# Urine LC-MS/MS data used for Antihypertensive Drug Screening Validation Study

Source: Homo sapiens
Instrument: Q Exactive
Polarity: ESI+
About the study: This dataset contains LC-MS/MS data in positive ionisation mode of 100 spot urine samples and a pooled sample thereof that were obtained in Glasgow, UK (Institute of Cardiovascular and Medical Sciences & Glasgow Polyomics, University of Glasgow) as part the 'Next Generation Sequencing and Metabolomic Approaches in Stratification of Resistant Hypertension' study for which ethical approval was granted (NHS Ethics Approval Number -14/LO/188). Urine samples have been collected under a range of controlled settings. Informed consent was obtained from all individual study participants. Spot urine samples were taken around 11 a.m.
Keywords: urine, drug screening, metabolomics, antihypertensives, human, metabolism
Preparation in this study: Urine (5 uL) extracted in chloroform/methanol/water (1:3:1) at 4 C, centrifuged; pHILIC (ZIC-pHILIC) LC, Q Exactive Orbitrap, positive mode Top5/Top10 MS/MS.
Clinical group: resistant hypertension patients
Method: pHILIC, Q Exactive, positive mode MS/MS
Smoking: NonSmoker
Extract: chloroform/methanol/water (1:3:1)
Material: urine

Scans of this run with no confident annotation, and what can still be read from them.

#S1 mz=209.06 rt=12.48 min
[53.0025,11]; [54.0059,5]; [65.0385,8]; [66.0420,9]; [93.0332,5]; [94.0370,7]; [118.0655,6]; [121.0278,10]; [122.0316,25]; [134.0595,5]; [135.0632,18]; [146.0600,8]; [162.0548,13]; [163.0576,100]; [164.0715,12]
By mass alone: 118.0655 C8H8N+. No formula scored well. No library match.

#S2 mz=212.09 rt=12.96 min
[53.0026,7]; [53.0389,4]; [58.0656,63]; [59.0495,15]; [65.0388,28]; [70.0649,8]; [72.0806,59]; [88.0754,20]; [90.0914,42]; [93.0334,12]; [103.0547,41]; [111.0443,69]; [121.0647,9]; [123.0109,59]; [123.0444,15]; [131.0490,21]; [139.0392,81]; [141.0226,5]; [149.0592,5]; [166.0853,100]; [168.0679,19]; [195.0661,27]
By mass alone: 139.0392 C7H7O3+, 121.0647 C8H9O+, 111.0443 C6H7O2+, 93.0334 C6H5O+, 90.0914 C4H12NO+, 88.0754 C4H10NO+, 72.0806 C4H10N+, 70.0649 C4H8N+, 65.0388 C5H5+, 59.0495 C3H7O+, 58.0656 C3H8N+. No formula scored well. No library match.

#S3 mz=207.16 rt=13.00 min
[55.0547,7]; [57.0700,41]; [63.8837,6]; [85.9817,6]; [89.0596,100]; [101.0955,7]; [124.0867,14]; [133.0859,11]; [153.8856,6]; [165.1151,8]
By mass alone: 133.0859 C6H13O3+, 124.0867 C6H10N3+, 89.0596 C4H9O2+, 57.0700 C4H9+. No formula scored well. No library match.

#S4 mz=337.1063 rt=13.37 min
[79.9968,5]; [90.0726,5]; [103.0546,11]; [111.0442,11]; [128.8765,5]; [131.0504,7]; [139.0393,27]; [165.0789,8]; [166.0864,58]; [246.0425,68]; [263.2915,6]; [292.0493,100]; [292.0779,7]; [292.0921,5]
By mass alone: 166.0864 C9H12NO2+, 139.0393 C7H7O3+, 111.0442 C6H7O2+, 103.0546 C8H7+. No formula scored well. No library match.

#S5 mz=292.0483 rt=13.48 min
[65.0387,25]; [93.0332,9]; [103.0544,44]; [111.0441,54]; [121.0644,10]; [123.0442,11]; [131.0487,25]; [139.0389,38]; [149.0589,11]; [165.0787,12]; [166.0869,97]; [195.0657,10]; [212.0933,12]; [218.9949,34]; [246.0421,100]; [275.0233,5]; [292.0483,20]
By mass alone: 139.0389 C7H7O3+, 131.0487 C9H7O+, 123.0442 C7H7O2+, 121.0644 C8H9O+, 111.0441 C6H7O2+, 103.0544 C8H7+, 93.0332 C6H5O+, 65.0387 C5H5+. No formula scored well. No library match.

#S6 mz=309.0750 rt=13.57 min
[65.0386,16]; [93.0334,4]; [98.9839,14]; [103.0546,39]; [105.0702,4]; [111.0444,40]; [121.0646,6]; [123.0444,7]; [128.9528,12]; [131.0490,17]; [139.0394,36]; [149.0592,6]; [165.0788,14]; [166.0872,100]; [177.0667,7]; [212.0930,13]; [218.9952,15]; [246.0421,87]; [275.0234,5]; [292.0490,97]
By mass alone: 139.0394 C7H7O3+, 123.0444 C7H7O2+, 121.0646 C8H9O+, 111.0444 C6H7O2+, 103.0546 C8H7+, 65.0386 C5H5+. No formula scored well. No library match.

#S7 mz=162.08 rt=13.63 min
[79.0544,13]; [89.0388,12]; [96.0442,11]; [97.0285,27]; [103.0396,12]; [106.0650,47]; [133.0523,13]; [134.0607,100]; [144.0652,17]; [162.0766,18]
By mass alone: 106.0650 C7H8N+, 96.0442 C5H6NO+, 89.0388 C7H5+. No formula scored well. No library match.

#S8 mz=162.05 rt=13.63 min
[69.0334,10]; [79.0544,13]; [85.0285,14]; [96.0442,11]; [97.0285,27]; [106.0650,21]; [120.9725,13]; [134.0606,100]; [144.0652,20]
By mass alone: 96.0442 C5H6NO+. No formula scored well. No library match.

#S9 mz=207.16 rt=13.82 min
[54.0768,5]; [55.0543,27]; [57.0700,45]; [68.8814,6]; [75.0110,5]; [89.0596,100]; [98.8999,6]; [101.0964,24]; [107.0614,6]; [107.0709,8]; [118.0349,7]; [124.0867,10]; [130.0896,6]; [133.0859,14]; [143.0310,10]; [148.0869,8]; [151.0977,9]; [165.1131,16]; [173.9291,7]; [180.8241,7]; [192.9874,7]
By mass alone: 165.1131 C8H13N4+, 151.0977 C7H11N4+, 148.0869 C8H10N3+, 133.0859 C6H13O3+, 124.0867 C6H10N3+, 101.0964 C6H13O+, 89.0596 C4H9O2+, 57.0700 C4H9+. No formula scored well. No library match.

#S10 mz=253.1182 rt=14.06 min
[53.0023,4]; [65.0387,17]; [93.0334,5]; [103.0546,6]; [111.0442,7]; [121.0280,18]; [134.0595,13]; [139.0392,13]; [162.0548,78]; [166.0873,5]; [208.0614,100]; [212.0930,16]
By mass alone: 139.0392 C7H7O3+, 134.0595 C8H8NO+, 121.0280 C7H5O2+, 111.0442 C6H7O2+, 103.0546 C8H7+, 65.0387 C5H5+. No formula scored well. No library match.

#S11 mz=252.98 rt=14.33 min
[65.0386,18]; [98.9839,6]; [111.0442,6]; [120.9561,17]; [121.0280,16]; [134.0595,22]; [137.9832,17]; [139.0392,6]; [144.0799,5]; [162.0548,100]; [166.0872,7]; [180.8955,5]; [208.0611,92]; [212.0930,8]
No formula scored well. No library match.

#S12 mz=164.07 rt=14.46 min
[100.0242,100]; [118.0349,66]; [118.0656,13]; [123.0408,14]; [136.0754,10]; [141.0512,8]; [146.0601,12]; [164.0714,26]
By mass alone: 136.0754 C8H10NO+, 118.0656 C8H8N+. No formula scored well. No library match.

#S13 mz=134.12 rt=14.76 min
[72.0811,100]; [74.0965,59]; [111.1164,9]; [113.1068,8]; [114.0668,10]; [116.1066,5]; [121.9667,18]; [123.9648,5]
No formula scored well. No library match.

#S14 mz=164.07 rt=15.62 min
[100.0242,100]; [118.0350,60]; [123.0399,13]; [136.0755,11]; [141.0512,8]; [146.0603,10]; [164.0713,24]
By mass alone: 136.0755 C8H10NO+. No formula scored well. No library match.

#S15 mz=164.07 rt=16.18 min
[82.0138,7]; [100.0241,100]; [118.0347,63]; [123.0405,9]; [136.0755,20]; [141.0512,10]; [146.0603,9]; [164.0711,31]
By mass alone: 136.0755 C8H10NO+. No formula scored well. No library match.

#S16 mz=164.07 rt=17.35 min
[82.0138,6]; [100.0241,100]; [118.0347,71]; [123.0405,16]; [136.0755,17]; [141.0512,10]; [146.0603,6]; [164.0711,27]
By mass alone: 136.0755 C8H10NO+. No formula scored well. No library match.

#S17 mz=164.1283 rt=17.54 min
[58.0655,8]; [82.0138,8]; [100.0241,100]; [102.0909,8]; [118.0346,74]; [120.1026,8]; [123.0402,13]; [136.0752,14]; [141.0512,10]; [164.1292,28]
By mass alone: 102.0909 C5H12NO+, 58.0655 C3H8N+. No formula scored well. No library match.

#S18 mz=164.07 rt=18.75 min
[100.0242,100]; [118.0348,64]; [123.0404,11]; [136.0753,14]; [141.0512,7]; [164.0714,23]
By mass alone: 136.0753 C8H10NO+. No formula scored well. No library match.

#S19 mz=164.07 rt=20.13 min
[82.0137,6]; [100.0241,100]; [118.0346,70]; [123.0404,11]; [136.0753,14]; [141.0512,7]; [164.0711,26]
By mass alone: 136.0753 C8H10NO+. No formula scored well. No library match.

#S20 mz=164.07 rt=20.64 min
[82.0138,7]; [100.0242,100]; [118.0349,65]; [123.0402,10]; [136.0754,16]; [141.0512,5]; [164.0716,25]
By mass alone: 136.0754 C8H10NO+. No formula scored well. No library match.
